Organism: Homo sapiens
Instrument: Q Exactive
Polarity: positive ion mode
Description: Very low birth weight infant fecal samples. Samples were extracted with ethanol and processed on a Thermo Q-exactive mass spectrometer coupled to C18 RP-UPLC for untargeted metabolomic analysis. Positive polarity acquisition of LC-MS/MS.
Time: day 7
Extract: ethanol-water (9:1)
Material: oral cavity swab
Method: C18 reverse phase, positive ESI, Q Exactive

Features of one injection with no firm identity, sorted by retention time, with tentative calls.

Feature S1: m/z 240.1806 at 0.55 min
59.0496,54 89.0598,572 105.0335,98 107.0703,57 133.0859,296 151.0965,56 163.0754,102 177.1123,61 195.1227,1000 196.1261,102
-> Likely 3,6,9,12-Tetraoxatetradecan-1-ol, CCOCCOCCOCCOCCO (C10H22O5, [M+NH4]+). Likely class: Organooxygen compounds. Estimated probability 0.73.
Annotated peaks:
- m/z 195.1227 C8H19O5+
- m/z 177.1123 C8H17O4+
- m/z 151.0965 C6H15O4+
- m/z 107.0703 C4H11O3+
- m/z 89.0598 C4H9O2+
- m/z 59.0496 C3H7O+
Structure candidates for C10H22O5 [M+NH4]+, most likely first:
- 3,6,9,12-Tetraoxatetradecan-1-ol, CCOCCOCCOCCOCCO 0.73
- something else 0.27

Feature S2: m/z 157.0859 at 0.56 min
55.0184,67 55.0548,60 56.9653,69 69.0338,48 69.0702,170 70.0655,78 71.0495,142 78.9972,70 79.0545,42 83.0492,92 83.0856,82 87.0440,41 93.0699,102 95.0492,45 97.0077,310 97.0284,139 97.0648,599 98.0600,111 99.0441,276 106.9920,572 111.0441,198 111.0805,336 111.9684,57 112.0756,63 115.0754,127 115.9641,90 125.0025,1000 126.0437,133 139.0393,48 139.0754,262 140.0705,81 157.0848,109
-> Ion C8H13O3+, likely [M+H]+ of C8H12O3; structure open. A better scan would help confirm this. Estimated probability 0.70.
Annotated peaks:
- m/z 157.0848 C8H13O3+ precursor
- m/z 139.0754 C8H11O2+
- m/z 115.0754 C6H11O2+
- m/z 111.0805 C7H11O+
- m/z 111.0441 C6H7O2+
- m/z 99.0441 C5H7O2+
- m/z 97.0648 C6H9O+
- m/z 97.0284 C5H5O2+
- m/z 95.0492 C6H7O+
- m/z 93.0699 C7H9+
- m/z 87.0440 C4H7O2+
- m/z 83.0856 C6H11+
- m/z 83.0492 C5H7O+
- m/z 79.0545 C6H7+
- m/z 71.0495 C4H7O+
- m/z 69.0702 C5H9+
- m/z 69.0338 C4H5O+
- m/z 55.0548 C4H7+
- m/z 55.0184 C3H3O+
Structure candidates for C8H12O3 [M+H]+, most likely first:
- 6-(2-oxopropyl)oxan-2-one, CC(=O)CC1CCCC(=O)O1 0.07
- 5-butanoyloxolan-2-one, CCCC(=O)C1CCC(=O)O1 0.04
- 3-(3-oxobutyl)oxolan-2-one, CC(=O)CCC1CCOC1=O 0.03
- something else 0.86

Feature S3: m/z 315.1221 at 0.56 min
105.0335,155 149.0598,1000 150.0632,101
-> Likely Diethylene glycol dibenzoate, O=C(OCCOCCOC(=O)c1ccccc1)c1ccccc1 (C18H18O5, [M+H]+). Estimated probability 0.84.
Annotated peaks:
- m/z 149.0598 C9H9O2+
- m/z 105.0335 C7H5O+ benzoyl
Structure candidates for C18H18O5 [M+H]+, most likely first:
- Diethylene glycol dibenzoate, O=C(OCCOCCOC(=O)c1ccccc1)c1ccccc1 0.84
- something else 0.16

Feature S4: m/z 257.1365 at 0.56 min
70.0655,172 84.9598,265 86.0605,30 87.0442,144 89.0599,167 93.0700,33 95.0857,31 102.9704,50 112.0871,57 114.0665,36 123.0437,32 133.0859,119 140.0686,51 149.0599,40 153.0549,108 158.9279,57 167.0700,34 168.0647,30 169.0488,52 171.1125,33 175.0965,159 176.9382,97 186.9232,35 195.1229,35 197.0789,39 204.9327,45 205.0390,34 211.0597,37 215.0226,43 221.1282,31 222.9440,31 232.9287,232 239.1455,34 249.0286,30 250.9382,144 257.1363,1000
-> Low-mass fragments fit 95.0857 C7H11+, 93.0700 C7H9+, 89.0599 C4H9O2+, 87.0442 C4H7O2+, 86.0605 C4H8NO+, 70.0655 C4H8N+. Commonly read as 89.0599 (polyethylene glycol unit), 70.0655 (proline immonium), though other structures fit. No confident formula. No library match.

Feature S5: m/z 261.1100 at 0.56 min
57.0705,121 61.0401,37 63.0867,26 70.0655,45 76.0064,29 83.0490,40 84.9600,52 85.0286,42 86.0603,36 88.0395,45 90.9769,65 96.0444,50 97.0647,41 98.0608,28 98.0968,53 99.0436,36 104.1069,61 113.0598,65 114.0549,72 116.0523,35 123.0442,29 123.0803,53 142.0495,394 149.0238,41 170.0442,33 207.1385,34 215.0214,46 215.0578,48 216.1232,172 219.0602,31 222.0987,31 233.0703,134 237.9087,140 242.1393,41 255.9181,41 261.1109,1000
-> Low-mass fragments fit 114.0549 C5H8NO2+, 104.1069 C5H14NO+, 98.0968 C6H12N+, 98.0608 C5H8NO+, 88.0395 C3H6NO2+, 86.0603 C4H8NO+, 85.0286 C4H5O2+, 70.0655 C4H8N+, 57.0705 C4H9+. Commonly read as 104.1069 (choline), though other structures fit. No confident formula. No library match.

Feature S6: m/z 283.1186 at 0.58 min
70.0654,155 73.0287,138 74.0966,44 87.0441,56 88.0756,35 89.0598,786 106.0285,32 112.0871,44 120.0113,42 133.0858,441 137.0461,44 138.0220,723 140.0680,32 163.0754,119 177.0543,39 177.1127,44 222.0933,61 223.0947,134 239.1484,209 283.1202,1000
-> Low-mass fragments fit 89.0598 C4H9O2+, 87.0441 C4H7O2+, 74.0966 C4H12N+, 73.0287 C3H5O2+, 70.0654 C4H8N+. Commonly read as 89.0598 (polyethylene glycol unit), 70.0654 (proline immonium), though other structures fit. No confident formula. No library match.

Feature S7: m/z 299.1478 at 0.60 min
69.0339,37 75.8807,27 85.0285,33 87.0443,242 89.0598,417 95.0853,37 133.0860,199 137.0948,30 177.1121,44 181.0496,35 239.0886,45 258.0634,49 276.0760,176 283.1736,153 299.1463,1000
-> Best ion formula, uncertain: C13H24NaO6+. A better scan would help confirm this. Estimated probability 0.63.
Annotated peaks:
- m/z 299.1463 C13H24NaO6+ precursor
- m/z 239.0886 C10H16NaO5+
- m/z 177.1121 C8H17O4+
- m/z 133.0860 C6H13O3+
- m/z 95.0853 C7H11+
- m/z 89.0598 C4H9O2+
- m/z 87.0443 C4H7O2+
- m/z 85.0285 C4H5O2+
- m/z 69.0339 C4H5O+

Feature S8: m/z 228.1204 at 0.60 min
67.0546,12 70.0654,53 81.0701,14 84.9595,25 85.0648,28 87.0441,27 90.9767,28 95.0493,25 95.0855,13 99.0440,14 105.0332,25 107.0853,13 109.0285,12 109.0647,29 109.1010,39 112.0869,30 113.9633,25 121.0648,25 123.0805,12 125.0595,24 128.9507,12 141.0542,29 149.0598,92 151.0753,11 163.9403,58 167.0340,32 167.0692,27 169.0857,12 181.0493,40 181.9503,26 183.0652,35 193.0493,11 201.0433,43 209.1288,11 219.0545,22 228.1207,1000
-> Best ion formula, uncertain: C9H19NNaO4+. A better scan would help confirm this.

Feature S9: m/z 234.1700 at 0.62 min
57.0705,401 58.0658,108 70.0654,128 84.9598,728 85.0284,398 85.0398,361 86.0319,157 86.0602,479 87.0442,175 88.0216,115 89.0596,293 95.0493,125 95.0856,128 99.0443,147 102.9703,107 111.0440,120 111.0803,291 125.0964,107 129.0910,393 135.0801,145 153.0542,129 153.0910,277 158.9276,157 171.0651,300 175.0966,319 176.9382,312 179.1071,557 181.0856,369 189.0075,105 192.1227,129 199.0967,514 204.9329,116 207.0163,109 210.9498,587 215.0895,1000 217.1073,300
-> Best ion formula, uncertain: C11H24NO4+. A better scan would help confirm this.

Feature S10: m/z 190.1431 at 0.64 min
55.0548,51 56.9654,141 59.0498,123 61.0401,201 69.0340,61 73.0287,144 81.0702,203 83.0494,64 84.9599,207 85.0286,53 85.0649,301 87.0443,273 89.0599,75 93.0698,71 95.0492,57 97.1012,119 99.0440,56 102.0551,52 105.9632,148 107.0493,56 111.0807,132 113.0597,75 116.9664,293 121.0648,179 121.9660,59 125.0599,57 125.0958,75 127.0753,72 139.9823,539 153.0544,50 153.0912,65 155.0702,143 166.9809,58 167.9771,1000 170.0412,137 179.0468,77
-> Ion C9H20NO3+, likely [M+NH4]+ of C9H16O3; structure open. Some main peaks are unassigned, so the spectrum may be mixed.

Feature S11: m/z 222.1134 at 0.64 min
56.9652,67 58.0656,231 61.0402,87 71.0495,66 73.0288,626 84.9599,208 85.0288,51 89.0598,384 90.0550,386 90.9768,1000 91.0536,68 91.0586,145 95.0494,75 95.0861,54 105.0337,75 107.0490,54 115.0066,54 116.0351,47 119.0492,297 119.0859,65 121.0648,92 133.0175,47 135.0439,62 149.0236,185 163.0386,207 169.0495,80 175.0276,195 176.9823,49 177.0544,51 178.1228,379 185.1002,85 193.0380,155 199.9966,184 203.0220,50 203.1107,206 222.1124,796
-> Best ion formula, uncertain: C12H16NO3+. Estimated probability 0.61.
Annotated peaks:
- m/z 222.1124 C12H16NO3+ precursor
- m/z 178.1228 C11H16NO+
- m/z 177.0544 C10H9O3+
- m/z 163.0386 C9H7O3+
- m/z 149.0236 C8H5O3+
- m/z 135.0439 C8H7O2+
- m/z 121.0648 C8H9O+
- m/z 119.0859 C9H11+
- m/z 119.0492 C8H7O+
- m/z 116.0351 C4H6NO3+
- m/z 107.0490 C7H7O+
- m/z 105.0337 C7H5O+
- m/z 95.0861 C7H11+
- m/z 95.0494 C6H7O+
- m/z 91.0536 C7H7+
- m/z 90.0550 C3H8NO2+
- m/z 85.0288 C4H5O2+
- m/z 73.0288 C3H5O2+
- m/z 71.0495 C4H7O+
- m/z 58.0656 C3H8N+

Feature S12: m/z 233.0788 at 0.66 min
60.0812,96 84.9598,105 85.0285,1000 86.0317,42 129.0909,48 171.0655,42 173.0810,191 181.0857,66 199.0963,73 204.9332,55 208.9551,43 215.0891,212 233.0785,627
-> Best ion formula, uncertain: C11H14NaO4+. This spectrum alone may not be enough to confirm it. Estimated probability 0.52.
Annotated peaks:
- m/z 233.0785 C11H14NaO4+ precursor
- m/z 181.0857 C10H13O3+
- m/z 173.0810 C8H13O4+
- m/z 171.0655 C8H11O4+
- m/z 129.0909 C7H13O2+
- m/z 85.0285 C4H5O2+

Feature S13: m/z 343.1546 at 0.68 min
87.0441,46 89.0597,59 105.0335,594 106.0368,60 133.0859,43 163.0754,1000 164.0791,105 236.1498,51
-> [M+H]+ of C20H22O5; best candidate, uncertain: Di(propylene glycol) dibenzoate, CC(COCC(C)OC(=O)c1ccccc1)OC(=O)c1ccccc1. Likely class: Benzene and substituted derivatives. Estimated probability 0.60.
Annotated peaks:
- m/z 163.0754 C10H11O2+
- m/z 105.0335 C7H5O+
- m/z 87.0441 C4H7O2+
Structure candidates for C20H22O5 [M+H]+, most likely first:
- Di(propylene glycol) dibenzoate, CC(COCC(C)OC(=O)c1ccccc1)OC(=O)c1ccccc1 0.60
- 2-(2-benzoyloxypropoxy)propyl benzoate, CC(COC(=O)c1ccccc1)OCC(C)OC(=O)c1ccccc1 0.11
- 3-(3-benzoyloxypropoxy)propyl benzoate, O=C(OCCCOCCCOC(=O)c1ccccc1)c1ccccc1 0.10
- 2-(1-benzoyloxypropan-2-yloxy)propyl benzoate, CC(COC(=O)c1ccccc1)OC(C)COC(=O)c1ccccc1 0.09
- something else 0.10

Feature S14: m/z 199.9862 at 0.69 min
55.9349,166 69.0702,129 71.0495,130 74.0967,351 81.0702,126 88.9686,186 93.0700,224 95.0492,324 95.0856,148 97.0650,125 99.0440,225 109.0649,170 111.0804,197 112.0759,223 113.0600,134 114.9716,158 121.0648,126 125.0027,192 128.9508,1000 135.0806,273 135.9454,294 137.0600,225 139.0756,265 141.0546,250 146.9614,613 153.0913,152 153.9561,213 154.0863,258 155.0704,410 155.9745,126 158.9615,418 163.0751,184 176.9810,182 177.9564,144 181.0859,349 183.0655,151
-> Probably not a sample metabolite as such: iron adduct ion, FeC5H8N2O3+. A better scan would help confirm this. Estimated probability 0.92.

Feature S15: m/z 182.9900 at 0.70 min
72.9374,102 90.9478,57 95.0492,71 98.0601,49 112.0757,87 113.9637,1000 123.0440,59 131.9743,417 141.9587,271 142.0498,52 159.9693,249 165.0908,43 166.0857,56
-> Reads as inorganic or metal-containing ion. Estimated probability 0.80.

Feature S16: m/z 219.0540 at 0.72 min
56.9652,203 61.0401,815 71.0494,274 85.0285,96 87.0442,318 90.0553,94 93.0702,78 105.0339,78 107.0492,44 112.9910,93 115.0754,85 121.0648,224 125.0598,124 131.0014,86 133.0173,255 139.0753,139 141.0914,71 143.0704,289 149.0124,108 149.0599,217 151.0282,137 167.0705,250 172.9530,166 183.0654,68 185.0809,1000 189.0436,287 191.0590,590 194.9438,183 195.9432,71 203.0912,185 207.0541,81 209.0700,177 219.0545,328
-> Probably not a sample metabolite as such: calcium adduct ion, CaC7H15O5+. A better scan would help confirm this. Estimated probability 0.95.
